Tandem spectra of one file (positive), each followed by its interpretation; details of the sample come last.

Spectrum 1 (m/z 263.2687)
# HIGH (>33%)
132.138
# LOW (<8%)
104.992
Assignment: Tentative composition C14H35N2O2+. Confidence 0.74. Retention time: 1433 s.

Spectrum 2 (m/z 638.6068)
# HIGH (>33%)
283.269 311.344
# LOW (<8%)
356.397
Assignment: Tentative composition C40H80NO4+. This scan alone may not settle the call. Some main peaks are unassigned, so the spectrum may be mixed. Retention time: 1435 s.

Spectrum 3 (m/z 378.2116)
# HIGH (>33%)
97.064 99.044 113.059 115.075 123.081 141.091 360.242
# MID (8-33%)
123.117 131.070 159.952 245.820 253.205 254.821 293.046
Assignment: Tentative composition C17H32NO8+. This scan alone may not settle the call. Confidence 0.72. Retention time: 1435 s.

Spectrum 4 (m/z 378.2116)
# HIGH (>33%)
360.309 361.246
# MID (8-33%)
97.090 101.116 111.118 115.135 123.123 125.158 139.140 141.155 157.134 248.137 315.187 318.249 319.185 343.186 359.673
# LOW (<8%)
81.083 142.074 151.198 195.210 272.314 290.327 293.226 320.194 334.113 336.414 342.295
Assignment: Tentative composition C17H32NO8+. This scan alone may not settle the call. Retention time: 1436 s.

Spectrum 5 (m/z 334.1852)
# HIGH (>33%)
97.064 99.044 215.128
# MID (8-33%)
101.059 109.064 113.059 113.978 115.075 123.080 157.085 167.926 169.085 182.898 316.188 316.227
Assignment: Tentative composition C15H28NO7+. The call may need more than this one scan. Confidence 0.64. Retention time: 1441 s.

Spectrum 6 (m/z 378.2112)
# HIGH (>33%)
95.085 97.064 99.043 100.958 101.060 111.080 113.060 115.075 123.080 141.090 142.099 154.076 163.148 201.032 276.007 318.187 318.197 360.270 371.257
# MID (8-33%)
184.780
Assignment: Tentative composition C17H32NO8+. This scan alone may not settle the call. Confidence 0.72. Retention time: 1445 s.

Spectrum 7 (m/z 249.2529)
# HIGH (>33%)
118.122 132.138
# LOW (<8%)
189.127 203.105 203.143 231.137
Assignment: By mass alone: 132.138 C7H18NO+, 118.122 C6H16NO+. Retention time: 1451 s.

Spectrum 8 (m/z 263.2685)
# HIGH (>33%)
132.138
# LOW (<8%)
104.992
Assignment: Tentative composition C14H35N2O2+. Confidence 0.74. Retention time: 1452 s.

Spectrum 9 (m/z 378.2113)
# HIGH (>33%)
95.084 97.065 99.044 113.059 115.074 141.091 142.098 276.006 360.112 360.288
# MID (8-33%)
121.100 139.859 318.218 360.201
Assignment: Tentative composition C17H32NO8+. This scan alone may not settle the call. Confidence 0.77. Retention time: 1454 s.

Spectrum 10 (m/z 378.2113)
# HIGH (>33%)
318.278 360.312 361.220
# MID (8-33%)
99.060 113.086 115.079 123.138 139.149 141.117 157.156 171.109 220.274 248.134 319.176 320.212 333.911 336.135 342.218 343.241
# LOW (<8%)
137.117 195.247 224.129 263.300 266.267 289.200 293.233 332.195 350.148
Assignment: Tentative composition C17H32NO8+. This scan alone may not settle the call. Retention time: 1455 s.

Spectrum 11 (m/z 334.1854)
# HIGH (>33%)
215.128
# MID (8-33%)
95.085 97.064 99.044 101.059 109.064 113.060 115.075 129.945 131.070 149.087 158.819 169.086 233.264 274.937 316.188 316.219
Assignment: Tentative composition C15H28NO7+. The call may need more than this one scan. Confidence 0.82. Retention time: 1458 s.

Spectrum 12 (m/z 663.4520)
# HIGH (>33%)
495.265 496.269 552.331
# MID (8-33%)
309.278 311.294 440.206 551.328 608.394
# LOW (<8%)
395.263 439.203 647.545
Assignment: Likely Tris(2,4-di-tert-butylphenyl)phosphate, CC(C)(C)c1ccc(OP(=O)(Oc2ccc(C(C)(C)C)cc2C(C)(C)C)Oc2ccc(C(C)(C)C)cc2C(C)(C)C)c(C(C)(C)C)c1 (C42H63O4P, [M+H]+). Retention time: 1459 s.

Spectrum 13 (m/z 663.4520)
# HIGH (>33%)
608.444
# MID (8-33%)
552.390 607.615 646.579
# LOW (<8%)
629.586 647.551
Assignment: Ion formula C42H64O4P+; adduct and structure open. This scan alone may not settle the call. Some main peaks are unassigned, so the spectrum may be mixed. Retention time: 1460 s.

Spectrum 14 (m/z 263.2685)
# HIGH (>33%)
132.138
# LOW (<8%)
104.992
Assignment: Tentative composition C14H35N2O2+. Confidence 0.74. Retention time: 1462 s.

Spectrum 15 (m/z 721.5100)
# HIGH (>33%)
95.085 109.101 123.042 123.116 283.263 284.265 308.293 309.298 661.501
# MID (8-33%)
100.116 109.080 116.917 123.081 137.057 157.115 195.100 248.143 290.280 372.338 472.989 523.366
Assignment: By mass alone: 109.101 C8H13+, 95.085 C7H11+. Retention time: 1464 s.

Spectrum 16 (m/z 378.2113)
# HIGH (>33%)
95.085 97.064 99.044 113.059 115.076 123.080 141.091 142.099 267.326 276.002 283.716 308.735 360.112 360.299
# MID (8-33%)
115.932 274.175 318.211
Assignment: Tentative composition C17H32NO8+. This scan alone may not settle the call. Confidence 0.77. Retention time: 1465 s.

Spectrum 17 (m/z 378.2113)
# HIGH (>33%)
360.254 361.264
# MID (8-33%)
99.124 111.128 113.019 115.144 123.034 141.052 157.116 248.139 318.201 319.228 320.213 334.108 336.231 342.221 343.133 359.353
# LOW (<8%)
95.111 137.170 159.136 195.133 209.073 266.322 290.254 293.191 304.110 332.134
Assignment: Tentative composition C17H32NO8+. This scan alone may not settle the call. Retention time: 1466 s.

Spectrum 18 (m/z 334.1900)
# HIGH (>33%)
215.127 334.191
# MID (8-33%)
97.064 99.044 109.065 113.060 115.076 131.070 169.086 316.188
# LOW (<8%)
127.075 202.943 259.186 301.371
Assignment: By mass alone: 169.086 C9H13O3+, 115.076 C6H11O2+, 113.060 C6H9O2+, 99.044 C5H7O2+, 97.064 C6H9O+. Retention time: 1469 s.

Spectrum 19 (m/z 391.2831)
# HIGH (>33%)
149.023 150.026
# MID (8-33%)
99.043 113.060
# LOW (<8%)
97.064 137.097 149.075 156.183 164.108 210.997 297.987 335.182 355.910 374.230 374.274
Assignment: [M+H]+ of C24H38O4; a weak lead is Dioctyl Phthalate, CCCCCCCCOC(=O)c1ccccc1C(=O)OCCCCCCCC or something close to it. Likely class: Benzene and substituted derivatives. This scan alone may not settle the call. Confidence 0.51. Retention time: 1470 s.
Structure candidates for C24H38O4 [M+H]+, most likely first: Diisooctyl phthalate, CC(C)CCCCCOC(=O)c1ccccc1C(=O)OCCCCCC(C)C 4%; Dioctyl Phthalate, CCCCCCCCOC(=O)c1ccccc1C(=O)OCCCCCCCC 4%; Di-n-2-propylpentylphthalate, CCCC(CCC)COC(=O)c1ccccc1C(=O)OCC(CCC)CCC 4%; not listed 88%

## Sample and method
Acquired on: LTQ Velos ETD
Run details: method: LC-MS/MS lipidomics positive mode; run type: blank
Data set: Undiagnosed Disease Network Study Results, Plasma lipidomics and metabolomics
